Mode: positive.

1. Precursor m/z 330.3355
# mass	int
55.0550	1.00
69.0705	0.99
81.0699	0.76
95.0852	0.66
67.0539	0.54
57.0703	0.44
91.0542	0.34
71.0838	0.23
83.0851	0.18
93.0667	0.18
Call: Ion formula probably C20H44NO2+. (p = 0.63). Elutes at 49.7 min.

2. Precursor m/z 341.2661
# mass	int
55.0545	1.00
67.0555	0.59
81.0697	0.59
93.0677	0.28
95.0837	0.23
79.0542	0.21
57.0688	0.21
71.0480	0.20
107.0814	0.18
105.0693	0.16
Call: Ion formula probably C18H38NaO4+. This ion alone may not settle the call. (p = 0.82). Elutes at 49.6 min.

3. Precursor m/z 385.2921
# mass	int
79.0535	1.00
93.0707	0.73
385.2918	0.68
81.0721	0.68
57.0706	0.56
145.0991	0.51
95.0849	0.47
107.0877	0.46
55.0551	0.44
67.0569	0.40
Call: The ion is C20H42NaO5+. This ion alone may not settle the call. Elutes at 49.9 min.

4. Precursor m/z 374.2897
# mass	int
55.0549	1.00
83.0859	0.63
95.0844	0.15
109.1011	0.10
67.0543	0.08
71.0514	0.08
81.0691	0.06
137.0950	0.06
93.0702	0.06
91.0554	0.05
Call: Ion C20H40NO5+, likely [M+NH4]+ of C20H36O5; structure open. (p = 0.77). Elutes at 49.6 min.

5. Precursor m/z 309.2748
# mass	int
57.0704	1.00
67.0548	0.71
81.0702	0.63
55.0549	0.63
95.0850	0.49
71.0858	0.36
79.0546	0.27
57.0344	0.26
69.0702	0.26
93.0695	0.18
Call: Ion formula probably C20H37O2+. This scan alone may not settle the call. (p = 0.75). Elutes at 50.0 min.

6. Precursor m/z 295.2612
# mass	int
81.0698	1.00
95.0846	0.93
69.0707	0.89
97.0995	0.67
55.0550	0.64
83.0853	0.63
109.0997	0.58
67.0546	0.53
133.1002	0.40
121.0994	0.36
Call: Tentatively the lipid FA 18:1;O methyl ester (C19H36O3, [M+H-H2O]+). (p = 0.65). Elutes at 50.0 min.

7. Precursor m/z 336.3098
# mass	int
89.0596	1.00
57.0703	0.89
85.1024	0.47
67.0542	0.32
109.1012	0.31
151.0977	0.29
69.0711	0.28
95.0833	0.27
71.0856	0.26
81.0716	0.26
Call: Tentatively Triethylene Glycol Monododecyl Ether, CCCCCCCCCCCCOCCOCCOCCO or a related isomer (C18H38O4, [M+NH4]+). Class: Organooxygen compounds. This scan alone may not settle the call. (p = 0.68). Elutes at 49.7 min.
Candidates for C18H38O4 [M+NH4]+, with the chance of each: Triethylene Glycol Monododecyl Ether, CCCCCCCCCCCCOCCOCCOCCO 68%; 2-[2-[2-(10-methylundecoxy)ethoxy]ethoxy]ethanol, CC(C)CCCCCCCCCOCCOCCOCCO 3%; none of these 29%

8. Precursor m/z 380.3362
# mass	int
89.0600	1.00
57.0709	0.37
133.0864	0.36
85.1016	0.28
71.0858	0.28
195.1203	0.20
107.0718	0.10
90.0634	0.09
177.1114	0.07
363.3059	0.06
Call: [M+NH4]+ of C20H42O5; probably 3,6,9,12-Tetraoxatetracosan-1-ol, CCCCCCCCCCCCOCCOCCOCCOCCO or a near isomer. Class: Organooxygen compounds. (p = 0.79). Elutes at 49.9 min.
Candidates for C20H42O5 [M+NH4]+, with the chance of each: 3,6,9,12-Tetraoxatetracosan-1-ol, CCCCCCCCCCCCOCCOCCOCCOCCO 79%; 2-[2-[2-[2-(5-methylundecoxy)ethoxy]ethoxy]ethoxy]ethanol, CCCCCCC(C)CCCCOCCOCCOCCOCCO 5%; none of these 16%

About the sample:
Organism: Sarcandra hainanensis
Instrument: 6520B Q-TOF LC/MS
Study design: UPLC-MS/MS profiling of a Sarcandra hainanensis plant extract to discover lindenane sesquiterpenoids. Runs differ only by the precursor m/z range acquired; there is no comparison between experimental groups.
Material: plant extract
Study: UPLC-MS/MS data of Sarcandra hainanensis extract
